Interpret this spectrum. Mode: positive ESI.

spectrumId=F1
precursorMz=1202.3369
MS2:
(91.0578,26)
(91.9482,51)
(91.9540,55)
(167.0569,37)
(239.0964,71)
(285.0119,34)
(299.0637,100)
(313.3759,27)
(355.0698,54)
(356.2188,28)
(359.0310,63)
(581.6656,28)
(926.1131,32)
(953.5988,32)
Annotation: Reads as siloxane background ion. Estimated probability 0.95. Elutes at 18.4 min. Collision energy 27.5.

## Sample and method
MS platform: Thermo Q Exactive Orbitrap
Run type: pooled QC
Run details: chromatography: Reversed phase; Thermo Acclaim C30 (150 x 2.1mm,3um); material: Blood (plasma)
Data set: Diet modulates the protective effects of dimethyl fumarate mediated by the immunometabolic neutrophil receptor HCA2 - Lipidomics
